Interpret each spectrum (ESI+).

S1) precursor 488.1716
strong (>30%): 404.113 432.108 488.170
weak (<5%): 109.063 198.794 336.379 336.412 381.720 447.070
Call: Mass differences fit C4H8 to 432.108. Tentative formulas, best first: C28H26NO7+ (score 0.44, explains 54%). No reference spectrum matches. Eluted at 6.6 min.

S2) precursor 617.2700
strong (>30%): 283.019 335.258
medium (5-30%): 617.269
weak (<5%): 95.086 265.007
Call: Tentatively the lipid LPI 18:3 (C27H47O12P, [M+Na]+). Eluted at 7.1 min.
Annotated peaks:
m/z 95.086 C7H11+
m/z 283.019 C6H13NaO9P+
m/z 617.269 C27H47NaO12P+ (precursor)

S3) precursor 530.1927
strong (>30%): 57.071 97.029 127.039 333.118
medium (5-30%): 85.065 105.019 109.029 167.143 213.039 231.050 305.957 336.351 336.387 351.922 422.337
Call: Small ions: 167.143 C11H19O+, 109.029 C6H5O2+, 105.019 C3H5O4+, 97.029 C5H5O2+, 85.065 C5H9O+, 57.071 C4H9+. No confident formula. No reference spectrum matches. Eluted at 6.2 min.

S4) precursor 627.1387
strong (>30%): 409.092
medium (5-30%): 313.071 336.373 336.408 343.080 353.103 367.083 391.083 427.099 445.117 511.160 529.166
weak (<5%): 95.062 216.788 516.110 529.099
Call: Likely formula C27H30O15S ([M+H]+, ion C27H31O15S+). Likely class: Flavonoids. Eluted at 6.5 min.
Annotated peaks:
m/z 313.071 C17H13O6+
m/z 353.103 C20H17O6+
m/z 367.083 C20H15O7+
m/z 409.092 C22H17O8+
m/z 427.099 C26H19O4S+

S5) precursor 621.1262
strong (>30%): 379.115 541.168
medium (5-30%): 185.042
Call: Best ion formula, uncertain: C26H30NaO14S+. Eluted at 6.2 min.
Annotated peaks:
m/z 541.168 C26H30NaO11+ (loss of SO3)

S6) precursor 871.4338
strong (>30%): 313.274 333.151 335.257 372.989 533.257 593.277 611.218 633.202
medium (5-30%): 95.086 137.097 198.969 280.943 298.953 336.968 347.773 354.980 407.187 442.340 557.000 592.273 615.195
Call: Small ions: 137.097 C9H13O+, 95.086 C7H11+. No confident formula. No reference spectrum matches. Eluted at 8.5 min.

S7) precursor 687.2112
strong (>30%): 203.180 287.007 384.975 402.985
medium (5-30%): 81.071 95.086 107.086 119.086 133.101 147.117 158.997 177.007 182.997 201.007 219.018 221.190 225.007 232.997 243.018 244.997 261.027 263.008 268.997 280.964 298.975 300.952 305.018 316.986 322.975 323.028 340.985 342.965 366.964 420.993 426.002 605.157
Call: Small ions: 147.117 C11H15+, 133.101 C10H13+, 119.086 C9H11+, 107.086 C8H11+, 95.086 C7H11+, 81.071 C6H9+. No confident formula. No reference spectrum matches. Eluted at 6.4 min.

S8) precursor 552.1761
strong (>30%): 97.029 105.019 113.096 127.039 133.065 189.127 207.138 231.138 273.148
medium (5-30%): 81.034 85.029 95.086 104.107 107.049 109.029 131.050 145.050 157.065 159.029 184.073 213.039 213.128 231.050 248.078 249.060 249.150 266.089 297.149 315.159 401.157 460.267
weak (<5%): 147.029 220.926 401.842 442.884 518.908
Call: Small ions: 127.039 C6H7O3+, 113.096 C7H13O+, 109.029 C6H5O2+, 107.049 C7H7O+, 105.019 C3H5O4+, 104.107 C5H14NO+, 97.029 C5H5O2+, 95.086 C7H11+, 85.029 C4H5O2+, 81.034 C5H5O+. Tentative formulas, best first: C22H34NO13S+ (score 0.08, explains 100%). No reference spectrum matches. Eluted at 6.2 min.

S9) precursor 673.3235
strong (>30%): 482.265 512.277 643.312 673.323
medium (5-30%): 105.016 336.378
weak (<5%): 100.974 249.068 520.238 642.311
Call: Likely formula C36H42N8O4 ([M+Na]+, ion C36H42N8NaO4+). Eluted at 6.6 min.
Annotated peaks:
m/z 643.312 C35H40N8NaO3+ (loss of CH2O)
m/z 673.323 C36H42N8NaO4+ (precursor)
Possible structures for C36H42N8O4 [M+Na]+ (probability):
Cn1cc(-c2ccnc(N3CCn4c(cc5c4CC(C)(C)C5)C3=O)c2CO)cc(Nc2cccc(N3CCN(C4COC4)CC3)n2)c1=O (0.11)
none of these (0.89)

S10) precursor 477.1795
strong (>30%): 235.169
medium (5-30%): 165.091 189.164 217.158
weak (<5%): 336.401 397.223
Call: Likely formula C21H32O10S ([M+H]+, ion C21H33O10S+). Eluted at 6.7 min.
Annotated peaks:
m/z 165.091 C10H13O2+
m/z 189.164 C14H21+
m/z 217.158 C15H21O+
m/z 235.169 C15H23O2+
m/z 397.223 C21H33O7+ (loss of SO3)

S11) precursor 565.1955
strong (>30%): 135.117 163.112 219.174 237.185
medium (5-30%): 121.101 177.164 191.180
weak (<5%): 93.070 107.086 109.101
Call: Small ions: 135.117 C10H15+, 121.101 C9H13+. Tentative formulas, best first: C20H37O18+ (score 0.28, explains 88%). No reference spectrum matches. Eluted at 7.1 min.

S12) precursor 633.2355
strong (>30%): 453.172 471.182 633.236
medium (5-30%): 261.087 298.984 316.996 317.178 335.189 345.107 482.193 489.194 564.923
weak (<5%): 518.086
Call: Mass differences fit C6H10O5 to 471.182, C6H12O6 to 453.172. No confident formula. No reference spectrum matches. Eluted at 7.2 min.

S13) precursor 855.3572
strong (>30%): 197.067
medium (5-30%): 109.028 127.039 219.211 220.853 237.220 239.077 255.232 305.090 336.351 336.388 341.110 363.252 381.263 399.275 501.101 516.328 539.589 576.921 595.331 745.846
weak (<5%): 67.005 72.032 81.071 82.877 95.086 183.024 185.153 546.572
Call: Best ion formula, uncertain: C44H51N6O12+. Eluted at 6.4 min.
Annotated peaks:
m/z 109.028 C6H5O2+
m/z 127.039 C6H7O3+
m/z 185.153 C11H21O2+
m/z 197.067 C7H9N4O3+
m/z 219.211 C16H27+
m/z 255.232 C16H31O2+
m/z 341.110 C13H17N4O7+

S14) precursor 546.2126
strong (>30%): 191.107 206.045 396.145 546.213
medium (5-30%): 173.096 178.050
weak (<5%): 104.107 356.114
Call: Tentative formulas, best first: C31H32NO8+ (score 0.63, explains 86%). The first would be C31H31NO8 as [M+H]+. Under C31H32NO8+: main product ions: 396.145 C22H22NO6+, 356.114 C19H18NO6+, 206.045 C10H8NO4+, 191.107 C12H15O2+, 178.050 C9H8NO3+, 173.096 C12H13O+. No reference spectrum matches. Eluted at 7.3 min.

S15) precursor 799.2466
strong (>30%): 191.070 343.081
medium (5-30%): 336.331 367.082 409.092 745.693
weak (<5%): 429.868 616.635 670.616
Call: Likely formula C39H42O18 ([M+H]+, ion C39H43O18+). A better scan would help confirm this. Eluted at 6.0 min.
Annotated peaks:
m/z 191.070 C11H11O3+
m/z 343.081 C18H15O7+
m/z 367.082 C20H15O7+
m/z 409.092 C22H17O8+

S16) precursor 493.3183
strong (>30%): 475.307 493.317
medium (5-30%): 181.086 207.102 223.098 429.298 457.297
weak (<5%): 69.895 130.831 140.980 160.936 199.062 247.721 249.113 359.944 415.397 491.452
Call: Mass differences fit H2O to 475.307, 2 H2O to 457.297. Tentative formulas, best first: C29H41N4O3+ (score 0.35, explains 61%). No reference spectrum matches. Eluted at 6.3 min.

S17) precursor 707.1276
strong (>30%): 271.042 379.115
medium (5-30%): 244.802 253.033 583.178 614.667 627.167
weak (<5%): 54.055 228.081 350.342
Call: Best ion formula, uncertain: C29H32NaO17S+. Eluted at 6.3 min.
Annotated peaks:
m/z 583.178 C28H32NaO12+ (loss of CO5S)
m/z 627.167 C29H32NaO14+ (loss of SO3)

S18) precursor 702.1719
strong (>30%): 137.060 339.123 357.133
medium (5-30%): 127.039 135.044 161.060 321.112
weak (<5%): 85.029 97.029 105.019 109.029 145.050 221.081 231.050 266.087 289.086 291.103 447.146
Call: Tentative formulas, best first: C25H36NO22+ (score 0.62, explains 97%). Under C25H36NO22+: peaks explained: 357.133 C20H21O6+, 339.123 C20H19O5+, 321.112 C20H17O4+, 289.086 C19H13O3+, 161.060 C10H9O2+, 137.060 C8H9O2+, 135.044 C8H7O2+, 127.039 C6H7O3+, 109.029 C6H5O2+, 105.019 C3H5O4+, 97.029 C5H5O2+. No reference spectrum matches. Eluted at 6.3 min.

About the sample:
Species: Welwitschia mirabilis
MS platform: Orbitrap Fusion
This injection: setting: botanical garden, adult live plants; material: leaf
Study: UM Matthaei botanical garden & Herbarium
Tags: Plant peptides
